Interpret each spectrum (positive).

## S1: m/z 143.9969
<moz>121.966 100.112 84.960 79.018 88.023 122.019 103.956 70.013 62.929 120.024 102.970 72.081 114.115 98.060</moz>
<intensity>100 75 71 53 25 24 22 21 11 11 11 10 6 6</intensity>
By mass alone: 79.018 C5H3O+. tR 4.3 min.

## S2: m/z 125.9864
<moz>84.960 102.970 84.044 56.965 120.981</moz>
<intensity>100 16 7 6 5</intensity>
Likely calcium adduct ion: CaC3H4NO2+. tR 4.4 min.

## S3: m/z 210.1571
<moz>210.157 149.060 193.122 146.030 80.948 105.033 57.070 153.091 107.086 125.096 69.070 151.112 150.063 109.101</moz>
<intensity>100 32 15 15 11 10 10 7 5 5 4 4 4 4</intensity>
Tentative composition C13H21O2+. What was isolated is the M+1 isotope of that ion. tR 4.5 min.

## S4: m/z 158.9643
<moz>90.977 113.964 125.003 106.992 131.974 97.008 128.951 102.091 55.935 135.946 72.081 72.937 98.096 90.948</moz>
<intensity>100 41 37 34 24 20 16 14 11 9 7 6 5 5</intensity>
Unknown. tR 4.5 min.

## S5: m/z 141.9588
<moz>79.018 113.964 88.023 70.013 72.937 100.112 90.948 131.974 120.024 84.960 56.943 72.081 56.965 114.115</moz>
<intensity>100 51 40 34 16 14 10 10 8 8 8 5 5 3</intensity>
Likely iron adduct ion: FeC3H4NO2+. A better scan would help confirm this. tR 4.5 min.

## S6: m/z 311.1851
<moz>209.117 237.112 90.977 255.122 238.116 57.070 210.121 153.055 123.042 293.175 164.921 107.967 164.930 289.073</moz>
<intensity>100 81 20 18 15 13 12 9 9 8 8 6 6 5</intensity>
Likely formula C17H26O5 ([M+H]+, ion C17H27O5+). tR 4.5 min.
Peak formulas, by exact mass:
  57.070 = C4H9+
  153.055 = C8H9O3+ (loss of C9H18O2)
  209.117 = C12H17O3+ (loss of C5H10O2)
  237.112 = C13H17O4+ (loss of C4H10O)
  255.122 = C13H19O5+ (loss of C4H8)
  293.175 = C17H25O4+ (loss of H2O)

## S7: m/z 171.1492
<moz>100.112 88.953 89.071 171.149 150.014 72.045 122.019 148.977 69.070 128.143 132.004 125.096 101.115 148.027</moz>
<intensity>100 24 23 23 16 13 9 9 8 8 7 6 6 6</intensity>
Likely formula C9H18N2O ([M+H]+, ion C9H19N2O+). tR 4.6 min.
Peak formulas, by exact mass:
  69.070 = C5H9+ (loss of C4H10N2O)
  72.045 = C3H6NO+ (loss of C6H13N)
  89.071 = C3H9N2O+ (loss of C6H10)
  100.112 = C6H14N+ (loss of C3H5NO)
  125.096 = C8H13O+ (loss of CH6N2)
  128.143 = C8H18N+ (loss of HNCO)
  171.149 = precursor

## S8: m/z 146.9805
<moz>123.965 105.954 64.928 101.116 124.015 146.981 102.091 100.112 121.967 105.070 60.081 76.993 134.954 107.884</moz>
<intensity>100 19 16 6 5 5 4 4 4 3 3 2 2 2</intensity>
Likely inorganic or metal-containing ion. tR 4.6 min.

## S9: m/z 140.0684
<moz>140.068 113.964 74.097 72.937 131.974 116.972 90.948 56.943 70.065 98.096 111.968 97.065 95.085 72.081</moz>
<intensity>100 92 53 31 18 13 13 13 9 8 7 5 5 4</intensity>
By mass alone: 70.065 C4H8N+. tR 4.6 min.

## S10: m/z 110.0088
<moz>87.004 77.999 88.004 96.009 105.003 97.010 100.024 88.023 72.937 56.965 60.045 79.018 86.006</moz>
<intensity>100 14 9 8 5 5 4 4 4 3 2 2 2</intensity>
Likely magnesium adduct ion: MgC3H4NO2+. tR 4.6 min.

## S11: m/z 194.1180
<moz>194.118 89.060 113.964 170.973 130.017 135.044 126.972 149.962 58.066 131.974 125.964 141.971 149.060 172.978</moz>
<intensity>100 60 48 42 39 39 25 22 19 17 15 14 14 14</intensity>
Composition C11H16NO2+; not identified further. A better scan would help confirm this. Much of the strong signal is not assigned to this ion. tR 4.6 min.

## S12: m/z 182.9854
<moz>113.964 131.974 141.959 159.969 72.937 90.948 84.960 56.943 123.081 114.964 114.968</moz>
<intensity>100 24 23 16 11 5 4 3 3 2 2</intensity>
Likely inorganic or metal-containing ion. tR 4.6 min.

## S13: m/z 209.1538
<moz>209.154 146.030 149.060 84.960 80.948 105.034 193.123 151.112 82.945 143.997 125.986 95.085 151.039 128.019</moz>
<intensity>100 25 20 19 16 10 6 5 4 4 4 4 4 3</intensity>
Tentative composition C13H21O2+. A better scan would help confirm this. tR 4.6 min.

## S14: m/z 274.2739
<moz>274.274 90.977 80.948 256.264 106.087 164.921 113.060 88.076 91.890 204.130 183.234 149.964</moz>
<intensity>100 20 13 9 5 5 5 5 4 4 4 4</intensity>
Composition C16H36NO2+; not identified further. tR 4.7 min.

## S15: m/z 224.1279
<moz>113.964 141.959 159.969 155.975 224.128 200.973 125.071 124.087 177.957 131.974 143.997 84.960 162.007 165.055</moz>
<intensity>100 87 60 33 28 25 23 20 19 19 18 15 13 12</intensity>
Tentative composition C12H18NO3+. The call may need more than this one scan. Much of the strong signal is not assigned to this ion. tR 4.7 min.

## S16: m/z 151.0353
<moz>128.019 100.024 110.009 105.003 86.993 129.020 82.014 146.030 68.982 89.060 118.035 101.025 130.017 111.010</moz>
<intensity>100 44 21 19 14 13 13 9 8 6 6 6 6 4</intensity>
Likely magnesium adduct ion: MgC5H7N2O2+. tR 4.7 min.

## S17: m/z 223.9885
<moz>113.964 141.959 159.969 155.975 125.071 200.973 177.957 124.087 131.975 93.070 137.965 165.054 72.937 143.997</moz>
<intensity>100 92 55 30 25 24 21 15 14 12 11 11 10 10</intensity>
Likely inorganic or metal-containing ion. tR 4.8 min.

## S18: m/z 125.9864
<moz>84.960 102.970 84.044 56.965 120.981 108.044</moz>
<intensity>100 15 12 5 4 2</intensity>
Likely calcium adduct ion: CaC3H4NO2+. tR 4.8 min.

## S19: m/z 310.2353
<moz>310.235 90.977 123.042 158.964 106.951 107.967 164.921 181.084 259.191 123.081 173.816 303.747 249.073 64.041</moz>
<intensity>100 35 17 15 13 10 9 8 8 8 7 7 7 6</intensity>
Composition C16H33NNaO3+; not identified further. Another ion of the same compound would help confirm this. tR 4.8 min.

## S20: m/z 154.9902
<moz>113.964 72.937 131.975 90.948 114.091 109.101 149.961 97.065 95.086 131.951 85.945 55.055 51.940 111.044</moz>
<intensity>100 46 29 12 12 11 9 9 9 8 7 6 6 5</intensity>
Likely inorganic or metal-containing ion. tR 4.8 min.

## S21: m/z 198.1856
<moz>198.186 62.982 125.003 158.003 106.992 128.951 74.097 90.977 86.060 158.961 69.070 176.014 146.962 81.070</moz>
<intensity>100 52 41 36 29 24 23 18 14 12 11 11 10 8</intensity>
Composition C12H24NO+; not identified further. A better scan would help confirm this. Much of the strong signal is not assigned to this ion. tR 4.8 min.

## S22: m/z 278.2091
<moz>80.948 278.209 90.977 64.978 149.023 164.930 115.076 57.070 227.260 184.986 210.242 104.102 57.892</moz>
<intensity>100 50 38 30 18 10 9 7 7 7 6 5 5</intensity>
Composition C15H29NNaO2+; not identified further. Another ion of the same compound would help confirm this. Much of the strong signal is not assigned to this ion. tR 4.8 min.

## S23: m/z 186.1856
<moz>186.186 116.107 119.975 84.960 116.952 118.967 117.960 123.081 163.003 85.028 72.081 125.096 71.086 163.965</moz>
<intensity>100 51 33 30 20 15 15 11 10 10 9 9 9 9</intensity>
Likely formula C11H23NO ([M+H]+, ion C11H24NO+). tR 4.8 min.

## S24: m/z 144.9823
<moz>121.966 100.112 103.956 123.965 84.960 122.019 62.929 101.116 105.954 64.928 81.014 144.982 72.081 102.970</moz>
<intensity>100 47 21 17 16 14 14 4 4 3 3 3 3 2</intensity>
Likely inorganic or metal-containing ion. A better scan would help confirm this. tR 4.9 min.

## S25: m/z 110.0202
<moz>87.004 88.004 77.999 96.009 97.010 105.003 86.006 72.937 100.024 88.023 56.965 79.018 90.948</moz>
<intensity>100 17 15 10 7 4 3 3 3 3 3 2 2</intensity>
Likely magnesium adduct ion: MgC2H4N3O+. A better scan would help confirm this. tR 4.9 min.

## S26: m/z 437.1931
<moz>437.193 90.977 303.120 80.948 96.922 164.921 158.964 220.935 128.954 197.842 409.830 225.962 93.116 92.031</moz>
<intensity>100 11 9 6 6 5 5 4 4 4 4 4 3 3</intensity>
Tentative composition C24H30NaO6+. A better scan would help confirm this. tR 5.0 min.

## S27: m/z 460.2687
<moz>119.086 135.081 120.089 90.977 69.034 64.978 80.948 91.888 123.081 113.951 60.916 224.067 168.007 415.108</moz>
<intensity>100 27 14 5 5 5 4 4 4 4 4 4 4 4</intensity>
Composition C26H38NO6+; not identified further. A better scan would help confirm this. tR 5.0 min.
Peak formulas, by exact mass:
  69.034 = C4H5O+
  119.086 = C9H11+
  123.081 = C8H11O+
  135.081 = C9H11O+

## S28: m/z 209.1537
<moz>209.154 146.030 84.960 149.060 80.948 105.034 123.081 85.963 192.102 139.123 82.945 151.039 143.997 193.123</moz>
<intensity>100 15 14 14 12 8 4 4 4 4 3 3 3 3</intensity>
Tentative composition C13H21O2+. A better scan would help confirm this. tR 5.0 min.

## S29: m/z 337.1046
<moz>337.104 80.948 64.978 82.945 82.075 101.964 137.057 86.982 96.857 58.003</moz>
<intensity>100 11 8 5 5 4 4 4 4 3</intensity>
Tentative composition C18H18NaO5+. A better scan would help confirm this. tR 5.0 min.

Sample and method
Run details: a blank or control run
